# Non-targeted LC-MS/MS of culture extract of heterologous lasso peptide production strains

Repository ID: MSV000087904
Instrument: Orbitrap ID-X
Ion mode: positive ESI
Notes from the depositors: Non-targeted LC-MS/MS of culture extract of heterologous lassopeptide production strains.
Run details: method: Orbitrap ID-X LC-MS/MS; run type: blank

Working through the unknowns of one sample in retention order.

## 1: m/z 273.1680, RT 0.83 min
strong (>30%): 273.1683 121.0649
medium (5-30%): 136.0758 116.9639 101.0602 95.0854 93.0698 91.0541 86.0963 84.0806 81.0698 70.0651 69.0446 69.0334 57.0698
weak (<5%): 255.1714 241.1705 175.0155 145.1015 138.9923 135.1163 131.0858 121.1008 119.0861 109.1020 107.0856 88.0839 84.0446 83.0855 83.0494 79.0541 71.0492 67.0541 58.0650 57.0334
Low-mass fragments fit 145.1015 C11H13+, 135.1163 C10H15+, 131.0858 C10H11+, 121.1008 C9H13+, 119.0861 C9H11+, 109.1020 C8H13+, 107.0856 C8H11+, 95.0854 C7H11+, 93.0698 C7H9+, 91.0541 C7H7+, 86.0963 C5H12N+, 84.0806 C5H10N+, 84.0446 C4H6NO+, 83.0855 C6H11+, 83.0494 C5H7O+, 81.0698 C6H9+, 79.0541 C6H7+, 70.0651 C4H8N+, 69.0446 C3H5N2+, 67.0541 C5H7+, 58.0650 C3H8N+, 57.0698 C4H9+, 57.0334 C3H5O+. Possible markers: 91.0541 (benzyl or tropylium), 86.0963 (leucine or isoleucine immonium), 84.0806 (lysine or pipecolate immonium).

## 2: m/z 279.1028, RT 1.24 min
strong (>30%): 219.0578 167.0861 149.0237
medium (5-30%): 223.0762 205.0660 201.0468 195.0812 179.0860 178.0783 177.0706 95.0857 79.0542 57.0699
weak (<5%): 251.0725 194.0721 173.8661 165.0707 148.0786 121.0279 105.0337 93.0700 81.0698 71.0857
Low-mass fragments fit 95.0857 C7H11+, 79.0542 C6H7+, 57.0699 C4H9+.

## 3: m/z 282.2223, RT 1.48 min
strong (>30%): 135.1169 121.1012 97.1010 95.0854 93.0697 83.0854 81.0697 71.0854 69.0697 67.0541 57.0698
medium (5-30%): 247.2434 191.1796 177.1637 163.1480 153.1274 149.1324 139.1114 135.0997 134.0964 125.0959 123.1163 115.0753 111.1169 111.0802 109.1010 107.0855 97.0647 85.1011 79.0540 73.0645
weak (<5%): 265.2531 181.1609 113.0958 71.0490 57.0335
Best ion formula, uncertain: C20H28N+. This scan alone may not settle the call.
Peak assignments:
191.1796: C14H23+ loss of C6H5N
177.1637: C13H21+ loss of C7H7N
163.1480: C12H19+ loss of C8H9N
149.1324: C11H17+ loss of C9H11N
135.1169: C10H15+ loss of C10H13N
134.0964: C9H12N+ loss of C11H16
123.1163: C9H15+ loss of C11H13N
121.1012: C9H13+ loss of C11H15N
111.1169: C8H15+ loss of C12H13N
109.1010: C8H13+ loss of C12H15N
107.0855: C8H11+ loss of C12H17N
97.1010: C7H13+ loss of C13H15N
95.0854: C7H11+ loss of C13H17N
93.0697: C7H9+ loss of C13H19N
85.1011: C6H13+ loss of C14H15N
83.0854: C6H11+ loss of C14H17N
81.0697: C6H9+
79.0540: C6H7+
71.0854: C5H11+
69.0697: C5H9+
67.0541: C5H7+
57.0698: C4H9+

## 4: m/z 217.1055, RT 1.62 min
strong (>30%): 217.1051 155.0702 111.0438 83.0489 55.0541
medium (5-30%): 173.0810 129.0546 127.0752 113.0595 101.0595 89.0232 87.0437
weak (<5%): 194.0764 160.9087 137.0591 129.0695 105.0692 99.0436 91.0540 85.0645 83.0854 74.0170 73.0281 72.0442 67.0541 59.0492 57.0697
Best ion formula, uncertain: C9H14N4NaO+. The call may need more than this one scan.

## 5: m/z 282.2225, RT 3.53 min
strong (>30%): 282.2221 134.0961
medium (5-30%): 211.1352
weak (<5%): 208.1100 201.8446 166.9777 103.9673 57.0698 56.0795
[M+H]+ of C20H27N; best candidate, uncertain: N-phenyl-4-(2,4,4-trimethylpentan-2-yl)aniline, CC(C)(C)CC(C)(C)c1ccc(Nc2ccccc2)cc1.
Peak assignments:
282.2221: precursor
211.1352: C15H17N+•
134.0961: C9H12N+ loss of C11H16
57.0698: C4H9+
Ranked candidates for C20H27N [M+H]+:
55% N-phenyl-4-(2,4,4-trimethylpentan-2-yl)aniline, CC(C)(C)CC(C)(C)c1ccc(Nc2ccccc2)cc1
10% DBDPA, CC(C)(C)c1ccc(Nc2ccc(C(C)(C)C)cc2)cc1
6% 4-(2-methylheptan-2-yl)-N-phenylaniline, CCCCCC(C)(C)c1ccc(Nc2ccccc2)cc1
29% something else

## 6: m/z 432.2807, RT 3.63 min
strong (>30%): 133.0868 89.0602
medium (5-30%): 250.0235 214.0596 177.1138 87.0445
[M+NH4]+ of C18H38O10, probably Nonaethylene glycol, OCCOCCOCCOCCOCCOCCOCCOCCOCCO. Likely class: Organooxygen compounds.
Peak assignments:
177.1138: C11H15NO+•
89.0602: C4H9O2+ from *CCOCCO
87.0445: C4H7O2+
Ranked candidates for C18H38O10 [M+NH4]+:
86% Nonaethylene glycol, OCCOCCOCCOCCOCCOCCOCCOCCOCCO
14% something else

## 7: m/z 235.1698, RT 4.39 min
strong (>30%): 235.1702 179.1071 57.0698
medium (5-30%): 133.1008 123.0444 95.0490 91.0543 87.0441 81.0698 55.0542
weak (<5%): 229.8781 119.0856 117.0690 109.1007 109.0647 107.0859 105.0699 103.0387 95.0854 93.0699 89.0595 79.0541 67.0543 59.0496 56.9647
[M+H]+ of C15H22O2; best candidate, uncertain: 3,5-Ditert-butyl-4-hydroxybenzaldehyde, CC(C)(C)c1cc(C=O)cc(C(C)(C)C)c1O.
Peak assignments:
235.1702: precursor
179.1071: C11H15O2+ loss of C4H8
123.0444: C7H7O2+ loss of C8H16
95.0854: C7H11+ loss of C8H12O2
95.0490: C6H7O+ loss of C9H16O
93.0699: C7H9+ loss of C8H14O2
91.0543: C7H7+ loss of C8H16O2
87.0441: C4H7O2+ loss of C11H16
81.0698: C6H9+ loss of C9H14O2
57.0698: C4H9+ loss of C11H14O2
55.0542: C4H7+ loss of C11H16O2
Ranked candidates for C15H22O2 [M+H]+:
52% 3,5-Ditert-butyl-4-hydroxybenzaldehyde, CC(C)(C)c1cc(C=O)cc(C(C)(C)C)c1O
12% 3,5-Di-tert-butylsalicylaldehyde, CC(C)(C)c1cc(C=O)c(O)c(C(C)(C)C)c1
36% something else

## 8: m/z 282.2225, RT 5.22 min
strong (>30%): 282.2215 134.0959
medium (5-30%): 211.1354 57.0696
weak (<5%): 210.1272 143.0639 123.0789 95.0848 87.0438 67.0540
[M+H]+ of C20H27N; best candidate, uncertain: N-phenyl-4-(2,4,4-trimethylpentan-2-yl)aniline, CC(C)(C)CC(C)(C)c1ccc(Nc2ccccc2)cc1. Likely class: Benzene and substituted derivatives.
Peak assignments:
282.2215: precursor
211.1354: C15H17N+•
134.0959: C9H12N+ loss of C11H16
57.0696: C4H9+
Ranked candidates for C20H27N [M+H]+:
55% N-phenyl-4-(2,4,4-trimethylpentan-2-yl)aniline, CC(C)(C)CC(C)(C)c1ccc(Nc2ccccc2)cc1
10% DBDPA, CC(C)(C)c1ccc(Nc2ccc(C(C)(C)C)cc2)cc1
6% 4-(2-methylheptan-2-yl)-N-phenylaniline, CCCCCC(C)(C)c1ccc(Nc2ccccc2)cc1
29% something else

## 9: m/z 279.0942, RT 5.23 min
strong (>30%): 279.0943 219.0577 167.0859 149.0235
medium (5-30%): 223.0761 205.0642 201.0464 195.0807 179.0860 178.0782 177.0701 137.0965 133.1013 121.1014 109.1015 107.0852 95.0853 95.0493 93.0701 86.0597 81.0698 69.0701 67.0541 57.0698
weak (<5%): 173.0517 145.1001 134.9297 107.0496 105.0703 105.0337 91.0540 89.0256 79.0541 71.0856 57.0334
Composition C18H16OP+; not identified further. This scan alone may not settle the call.

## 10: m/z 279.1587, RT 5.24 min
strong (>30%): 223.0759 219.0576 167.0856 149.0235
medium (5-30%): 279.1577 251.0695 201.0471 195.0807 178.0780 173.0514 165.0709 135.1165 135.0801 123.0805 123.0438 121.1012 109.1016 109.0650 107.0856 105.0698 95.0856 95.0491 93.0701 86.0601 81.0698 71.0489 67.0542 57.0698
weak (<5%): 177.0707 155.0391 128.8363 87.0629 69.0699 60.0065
C16H23O4+; most likely C16H22O4 as [M+H]+. No structure assigned. Likely class: Benzene and substituted derivatives.
Peak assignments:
279.1577: precursor
195.0807: C14H11O+ loss of C2H12O3
177.0707: C14H9+ loss of C2H14O4
167.0856: C13H11+ loss of C3H12O4
165.0709: C13H9+ loss of C3H14O4
149.0235: C8H5O3+ loss of C8H18O
135.1165: C10H15+ loss of C6H8O4
135.0801: C9H11O+ loss of C7H12O3
123.0805: C8H11O+ loss of C8H12O3
123.0438: C7H7O2+ loss of C9H16O2
121.1012: C9H13+ loss of C7H10O4
109.1016: C8H13+ loss of C8H10O4
109.0650: C7H9O+ loss of C9H14O3
107.0856: C8H11+ loss of C8H12O4
105.0698: C8H9+ loss of C8H14O4
95.0856: C7H11+ loss of C9H12O4
95.0491: C6H7O+ loss of C10H16O3
93.0701: C7H9+ loss of C9H14O4
81.0698: C6H9+ loss of C10H14O4
71.0489: C4H7O+
69.0699: C5H9+
67.0542: C5H7+
57.0698: C4H9+
Ranked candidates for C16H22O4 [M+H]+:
20% Diisobutyl phthalate, CC(C)COC(=O)c1ccccc1C(=O)OCC(C)C
8% Di-tert-butyl phthalate, CC(C)(C)OC(=O)c1ccccc1C(=O)OC(C)(C)C
5% Dibutyl phthalate, CCCCOC(=O)c1ccccc1C(=O)OCCCC
5% di-sec-butyl phthalate, CCC(C)OC(=O)c1ccccc1C(=O)OC(C)CC
62% something else

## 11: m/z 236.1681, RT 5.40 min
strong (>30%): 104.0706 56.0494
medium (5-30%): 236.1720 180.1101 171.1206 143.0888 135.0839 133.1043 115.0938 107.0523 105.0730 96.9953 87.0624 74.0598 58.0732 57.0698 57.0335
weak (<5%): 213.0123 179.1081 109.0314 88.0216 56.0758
Low-mass fragments fit 104.0706 C4H10NO2+, 74.0598 C3H8NO+, 57.0698 C4H9+. Candidate ion formulas, none certain: C11H26NO2S+ (73% of fragment height).

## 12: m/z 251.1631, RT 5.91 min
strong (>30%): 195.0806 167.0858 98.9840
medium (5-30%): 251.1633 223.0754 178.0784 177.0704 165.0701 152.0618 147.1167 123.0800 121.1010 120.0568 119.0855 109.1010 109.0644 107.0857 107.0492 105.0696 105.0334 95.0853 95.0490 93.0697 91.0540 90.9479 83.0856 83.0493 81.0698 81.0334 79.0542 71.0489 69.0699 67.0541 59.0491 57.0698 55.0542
Best ion formula, uncertain: C15H23O3+. This scan alone may not settle the call.
Peak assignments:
251.1633: precursor
167.0858: C13H11+ loss of C2H12O3
147.1167: C11H15+ loss of C4H8O3
123.0800: C8H11O+ loss of C7H12O2
121.1010: C9H13+ loss of C6H10O3
120.0568: C8H8O+•
119.0855: C9H11+ loss of C6H12O3
109.1010: C8H13+ loss of C7H10O3
109.0644: C7H9O+ loss of C8H14O2
107.0857: C8H11+ loss of C7H12O3
107.0492: C7H7O+ loss of C8H16O2
105.0696: C8H9+ loss of C7H14O3
105.0334: C7H5O+ loss of C8H18O2
95.0853: C7H11+ loss of C8H12O3
95.0490: C6H7O+ loss of C9H16O2
93.0697: C7H9+ loss of C8H14O3
91.0540: C7H7+ loss of C8H16O3
83.0856: C6H11+ loss of C9H12O3
83.0493: C5H7O+ loss of C10H16O2
81.0698: C6H9+ loss of C9H14O3
81.0334: C5H5O+ loss of C10H18O2
79.0542: C6H7+ loss of C9H16O3
71.0489: C4H7O+ loss of C11H16O2
69.0699: C5H9+ loss of C10H14O3
67.0541: C5H7+ loss of C10H16O3
59.0491: C3H7O+ loss of C12H16O2
57.0698: C4H9+ loss of C11H14O3
55.0542: C4H7+ loss of C11H16O3

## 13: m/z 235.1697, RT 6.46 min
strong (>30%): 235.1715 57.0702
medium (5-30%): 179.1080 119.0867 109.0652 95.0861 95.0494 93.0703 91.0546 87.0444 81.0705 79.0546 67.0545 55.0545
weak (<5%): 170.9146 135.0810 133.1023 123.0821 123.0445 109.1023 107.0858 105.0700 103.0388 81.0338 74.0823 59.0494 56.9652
[M+H]+ of C15H22O2; best candidate, uncertain: 3,5-Ditert-butyl-4-hydroxybenzaldehyde, CC(C)(C)c1cc(C=O)cc(C(C)(C)C)c1O.
Peak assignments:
235.1715: precursor
109.0652: C7H9O+ loss of C8H14O
105.0700: C8H9+ loss of C7H14O2
95.0861: C7H11+ loss of C8H12O2
95.0494: C6H7O+ loss of C9H16O
93.0703: C7H9+ loss of C8H14O2
91.0546: C7H7+ loss of C8H16O2
87.0444: C4H7O2+ loss of C11H16
81.0705: C6H9+ loss of C9H14O2
79.0546: C6H7+ loss of C9H16O2
67.0545: C5H7+ loss of C10H16O2
59.0494: C3H7O+ loss of C12H16O
57.0702: C4H9+ loss of C11H14O2
55.0545: C4H7+ loss of C11H16O2
Ranked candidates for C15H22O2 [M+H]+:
52% 3,5-Ditert-butyl-4-hydroxybenzaldehyde, CC(C)(C)c1cc(C=O)cc(C(C)(C)C)c1O
12% 3,5-Di-tert-butylsalicylaldehyde, CC(C)(C)c1cc(C=O)c(O)c(C(C)(C)C)c1
36% something else

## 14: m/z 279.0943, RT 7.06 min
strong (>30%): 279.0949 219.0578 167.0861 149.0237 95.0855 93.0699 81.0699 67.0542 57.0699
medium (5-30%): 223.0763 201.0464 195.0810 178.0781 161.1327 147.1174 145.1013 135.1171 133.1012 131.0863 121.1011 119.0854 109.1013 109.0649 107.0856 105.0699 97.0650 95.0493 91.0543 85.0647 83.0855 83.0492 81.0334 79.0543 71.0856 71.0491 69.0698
Best ion formula, uncertain: C18H16OP+. This scan alone may not settle the call.

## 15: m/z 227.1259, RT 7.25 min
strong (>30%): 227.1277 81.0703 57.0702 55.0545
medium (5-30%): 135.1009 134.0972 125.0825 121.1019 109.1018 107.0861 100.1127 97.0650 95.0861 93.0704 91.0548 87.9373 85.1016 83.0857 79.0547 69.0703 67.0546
Low-mass fragments fit 135.1009 C6H15O3+, 134.0972 C9H12N+, 85.1016 C6H13+, 83.0857 C6H11+, 69.0703 C5H9+, 57.0702 C4H9+, 55.0545 C4H7+.
